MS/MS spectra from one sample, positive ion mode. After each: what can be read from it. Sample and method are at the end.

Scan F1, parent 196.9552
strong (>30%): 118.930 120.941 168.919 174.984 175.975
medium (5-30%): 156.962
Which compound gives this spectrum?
Ion formula probably C2H6NaO5S2+. This ion alone may not settle the call. Some main peaks are unassigned, so the spectrum may be mixed. Eluted at 1.1 min.

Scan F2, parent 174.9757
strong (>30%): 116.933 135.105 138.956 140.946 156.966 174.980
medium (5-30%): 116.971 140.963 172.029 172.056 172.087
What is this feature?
Neutral losses: H2O to 156.966, 2 H2O to 138.956. Eluted at 2.0 min.

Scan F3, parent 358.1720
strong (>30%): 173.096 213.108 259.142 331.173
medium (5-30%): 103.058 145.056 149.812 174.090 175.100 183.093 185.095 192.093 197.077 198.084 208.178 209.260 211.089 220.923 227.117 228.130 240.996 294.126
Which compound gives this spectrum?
Likely formula C19H23N3O4 ([M+H]+, ion C19H24N3O4+). This scan alone may not settle the call. Confidence 0.70. Eluted at 3.5 min.
Ranked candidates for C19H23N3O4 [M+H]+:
- 24% DX-52-1, COc1cccc2c1C(CO)N1C(C#N)C3CC(C(=O)O)C(C1C2)N3C
- 6% COc1ccc(C)c2c1C(CO)N1C(C#N)C3CC(C(=O)O)C(N3)C1C2
- 70% something else
Annotated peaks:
- m/z 173.096 C12H13O+
- m/z 174.090 C11H12NO+
- m/z 183.093 C12H11N2+
- m/z 211.089 C13H11N2O+
- m/z 227.117 C14H15N2O+
- m/z 259.142 C15H19N2O2+ (loss of C4H5NO2)
- m/z 294.126 C17H16N3O2+ (loss of C2H8O2)

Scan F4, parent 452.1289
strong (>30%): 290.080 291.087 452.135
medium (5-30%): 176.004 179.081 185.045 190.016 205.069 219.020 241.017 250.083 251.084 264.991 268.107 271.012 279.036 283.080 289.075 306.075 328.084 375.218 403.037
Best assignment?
[M+Na]+ of C22H23NO8; a weak lead is Acuminaminoside, Nc1oc2ccccc2c1C(=O)Cc1ccccc1OC1OC(CO)C(O)C(O)C1O or something close to it. Likely class: Organooxygen compounds. This ion alone may not settle the call. Confidence 0.53. Eluted at 4.1 min.
Annotated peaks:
- m/z 185.045 C8H9O5+
- m/z 205.069 C6H14NaO6+
- m/z 250.083 C14H13NNaO2+
- m/z 290.080 C16H13NNaO3+
- m/z 306.075 C16H13NNaO4+
- m/z 452.135 C22H23NNaO8+ precursor

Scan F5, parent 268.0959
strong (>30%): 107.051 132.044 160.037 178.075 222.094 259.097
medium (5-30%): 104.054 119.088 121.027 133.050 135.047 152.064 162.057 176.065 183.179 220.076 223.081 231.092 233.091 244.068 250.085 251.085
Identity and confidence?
Likely formula C16H13NO3 ([M+H]+, ion C16H14NO3+). Some main peaks are unassigned, so the spectrum may be mixed. Eluted at 4.1 min.

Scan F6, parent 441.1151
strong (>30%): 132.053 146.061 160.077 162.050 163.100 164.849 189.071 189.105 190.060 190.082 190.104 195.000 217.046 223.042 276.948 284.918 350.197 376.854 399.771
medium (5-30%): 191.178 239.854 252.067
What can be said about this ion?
Ion formula probably C23H22ClN2O5+. This scan alone may not settle the call. Eluted at 4.2 min.

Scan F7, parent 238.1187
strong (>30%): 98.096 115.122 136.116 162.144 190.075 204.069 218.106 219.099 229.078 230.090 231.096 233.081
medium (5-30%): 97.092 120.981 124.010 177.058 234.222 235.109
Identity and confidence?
Small ions: 115.122 C6H15N2+, 98.096 C6H12N+. Eluted at 4.3 min.

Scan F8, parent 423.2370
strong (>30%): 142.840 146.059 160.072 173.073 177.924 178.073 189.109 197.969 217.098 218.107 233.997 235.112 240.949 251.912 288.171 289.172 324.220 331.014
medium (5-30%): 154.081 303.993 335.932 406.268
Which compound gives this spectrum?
[M+H]+ of C24H30N4O3; a weak lead is Cc1cccc(NC(=O)C(NC(=O)N2CC3CC(C2)c2cccc(=O)n2C3)C(C)C)c1 or something close to it. Confidence 0.61. Eluted at 4.4 min.
Ranked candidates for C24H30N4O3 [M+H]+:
- 9% Cc1cccc(NC(=O)C(NC(=O)N2CC3CC(C2)c2cccc(=O)n2C3)C(C)C)c1
- 8% Cc1ccc(NC(=O)C(NC(=O)N2CC3CC(C2)c2cccc(=O)n2C3)C(C)C)cc1
- 83% something else
Annotated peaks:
- m/z 160.072 C5H10N3O3+
- m/z 173.073 C10H9N2O+
- m/z 217.098 C12H13N2O2+
- m/z 235.112 C17H15O+
- m/z 288.171 C16H22N3O2+
- m/z 289.172 C20H21N2+

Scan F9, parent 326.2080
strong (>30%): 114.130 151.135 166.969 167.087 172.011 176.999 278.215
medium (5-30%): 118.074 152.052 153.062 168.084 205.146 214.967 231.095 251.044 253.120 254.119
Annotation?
Composition C21H28NO2+; not identified further. This scan alone may not settle the call. Some main peaks are unassigned, so the spectrum may be mixed. Eluted at 4.4 min.

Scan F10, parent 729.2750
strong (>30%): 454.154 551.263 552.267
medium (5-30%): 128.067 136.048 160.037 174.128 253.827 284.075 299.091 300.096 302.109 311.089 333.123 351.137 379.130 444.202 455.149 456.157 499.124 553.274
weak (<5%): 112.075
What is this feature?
Tentative formulas, best first: C38H41N4O11+, score 0.19. Eluted at 4.6 min.

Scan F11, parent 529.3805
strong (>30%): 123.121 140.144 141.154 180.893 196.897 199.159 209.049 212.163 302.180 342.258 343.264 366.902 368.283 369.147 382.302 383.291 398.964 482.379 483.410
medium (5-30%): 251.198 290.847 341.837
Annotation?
Small ions: 140.144 C9H18N+. Eluted at 4.8 min.

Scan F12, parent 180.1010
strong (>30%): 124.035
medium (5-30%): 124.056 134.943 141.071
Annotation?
Ion formula probably C10H14NO2+. Some main peaks are unassigned, so the spectrum may be mixed. Eluted at 4.9 min.

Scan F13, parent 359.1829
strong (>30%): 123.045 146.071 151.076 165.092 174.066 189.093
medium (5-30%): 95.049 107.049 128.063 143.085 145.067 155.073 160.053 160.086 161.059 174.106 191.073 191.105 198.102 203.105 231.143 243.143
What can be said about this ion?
Tentatively C=CCC12CC(OC)C(=O)C=C1OC(c1ccc(OC)c(OC)c1)C2C (C21H26O5, [M+H]+). Confidence 0.50. Eluted at 4.9 min.
Ranked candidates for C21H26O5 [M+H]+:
- 50% C=CCC12CC(OC)C(=O)C=C1OC(c1ccc(OC)c(OC)c1)C2C
- 11% Kadsurenin C, C=CCC1=CC2(OC)C(C)C(c3ccc(OC)c(OC)c3)C(C1=O)C2O
- 3% C=CCC12C=C(OC)C(O)C(C1=O)C(c1ccc(OC)c(OC)c1)C2C
- 36% something else
Annotated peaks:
- m/z 95.049 C6H7O+
- m/z 107.049 C7H7O+
- m/z 123.045 C7H7O2+
- m/z 143.085 C11H11+
- m/z 145.067 C10H9O+
- m/z 151.076 C9H11O2+
- m/z 161.059 C10H9O2+
- m/z 165.092 C10H13O2+
- m/z 189.093 C12H13O2+
- m/z 191.073 C11H11O3+
- m/z 191.105 C12H15O2+

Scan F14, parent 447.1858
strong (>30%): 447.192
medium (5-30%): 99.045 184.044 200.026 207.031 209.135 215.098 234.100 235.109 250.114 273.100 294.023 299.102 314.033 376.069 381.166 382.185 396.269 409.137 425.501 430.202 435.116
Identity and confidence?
Likely formula C24H28N2O5 ([M+Na]+, ion C24H28N2NaO5+). This ion alone may not settle the call. Confidence 0.80. Eluted at 4.9 min.
Annotated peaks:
- m/z 99.045 C5H7O2+
- m/z 207.031 C10H7O5+
- m/z 209.135 C16H17+
- m/z 273.100 C16H14N2NaO+
- m/z 381.166 C21H26NaO5+ (loss of C3H2N2)
- m/z 447.192 C24H28N2NaO5+ precursor

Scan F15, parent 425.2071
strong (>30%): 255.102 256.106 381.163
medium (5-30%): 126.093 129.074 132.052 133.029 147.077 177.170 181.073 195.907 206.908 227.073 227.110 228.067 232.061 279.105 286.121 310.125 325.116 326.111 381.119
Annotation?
Ion formula probably C24H29N2O5+. Likely class: Coumarins and derivatives. Confidence 0.60. Eluted at 4.9 min.
Ranked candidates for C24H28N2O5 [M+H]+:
- 14% Cc1oc2c(C)c3oc(=O)c(CC(=O)NCCCN4CCCC4=O)c(C)c3cc2c1C
- 11% Cc1oc2c(c(C)cc3oc(=O)c(CC(=O)NCCCN4CCCC4=O)c(C)c32)c1C
- 3% Cc1oc2cc3oc(=O)c(CCC(=O)NCCCN4CCCC4=O)c(C)c3cc2c1C
- 72% something else
Annotated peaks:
- m/z 126.093 C7H12NO+
- m/z 133.029 C8H5O2+
- m/z 147.077 C5H11N2O3+
- m/z 227.110 C15H15O2+
- m/z 228.067 C13H10NO3+
- m/z 232.061 C12H10NO4+
- m/z 255.102 C16H15O3+
- m/z 310.125 C22H16NO+
- m/z 325.116 C18H17N2O4+

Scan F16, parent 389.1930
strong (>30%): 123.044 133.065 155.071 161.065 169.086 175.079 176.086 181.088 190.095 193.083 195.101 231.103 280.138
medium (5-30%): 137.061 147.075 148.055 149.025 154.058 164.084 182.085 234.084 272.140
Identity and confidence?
Ion formula probably C22H29O6+. This scan alone may not settle the call. Some main peaks are unassigned, so the spectrum may be mixed. Eluted at 4.9 min.

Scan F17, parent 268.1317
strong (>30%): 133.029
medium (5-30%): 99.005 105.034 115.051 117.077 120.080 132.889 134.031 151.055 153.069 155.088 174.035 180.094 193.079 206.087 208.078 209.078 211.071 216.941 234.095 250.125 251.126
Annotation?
Ion formula probably C17H18NO2+. Confidence 0.60. Eluted at 5.0 min.
Annotated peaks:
- m/z 105.034 C7H5O+
- m/z 120.080 C8H10N+
- m/z 133.029 C8H5O2+
- m/z 151.055 C12H7+
- m/z 153.069 C12H9+
- m/z 208.078 C14H10NO+ (loss of C3H8O)
- m/z 250.125 C17H16NO+ (loss of H2O)

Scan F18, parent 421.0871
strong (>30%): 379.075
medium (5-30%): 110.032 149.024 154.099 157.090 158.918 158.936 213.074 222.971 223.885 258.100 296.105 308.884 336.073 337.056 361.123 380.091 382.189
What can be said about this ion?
Tentative formulas, best first: C19H21N2O5S2+, score 0.16. Eluted at 5.1 min.

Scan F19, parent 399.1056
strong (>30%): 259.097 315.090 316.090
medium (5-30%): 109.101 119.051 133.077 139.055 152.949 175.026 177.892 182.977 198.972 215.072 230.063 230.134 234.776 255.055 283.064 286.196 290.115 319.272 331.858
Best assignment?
Unknown. Eluted at 5.1 min.

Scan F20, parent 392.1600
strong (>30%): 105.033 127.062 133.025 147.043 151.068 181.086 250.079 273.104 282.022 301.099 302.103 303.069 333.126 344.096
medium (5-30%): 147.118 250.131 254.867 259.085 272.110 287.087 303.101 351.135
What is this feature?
Neutral losses: C3H9NO2 to 301.099. Tentative formulas, best first: C22H22N3O4+, score 0.25. Eluted at 5.1 min.

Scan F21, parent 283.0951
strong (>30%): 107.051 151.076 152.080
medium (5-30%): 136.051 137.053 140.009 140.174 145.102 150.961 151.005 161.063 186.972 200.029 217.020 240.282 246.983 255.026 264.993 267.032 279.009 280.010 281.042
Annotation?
Ion formula probably C17H15O4+. Some main peaks are unassigned, so the spectrum may be mixed. Eluted at 5.2 min.

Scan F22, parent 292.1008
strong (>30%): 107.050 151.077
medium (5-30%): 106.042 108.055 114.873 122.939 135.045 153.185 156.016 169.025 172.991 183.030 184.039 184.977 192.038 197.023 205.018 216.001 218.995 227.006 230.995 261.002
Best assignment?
Ion formula probably C15H18NO3S+. Confidence 0.51. Eluted at 5.2 min.
Annotated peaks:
- m/z 107.050 C7H7O+
- m/z 135.045 C8H7O2+
- m/z 151.077 C9H11O2+
- m/z 184.039 C11H6NO2+

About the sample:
Mass spectrometer: maXis
Study design: Spectral library of NIH Natural Product Library compounds, each acquired as a single pure compound at 10 µM in methanol by LC-MS/MS. There is no biological comparison; the runs serve as reference spectra.
Sample: material: natural product library compound MLS000697739; method: Bruker maXis qTOF, positive ESI, C18 reversed phase LC-MS/MS; run type: standard
Dataset: NIH Natural Products Library
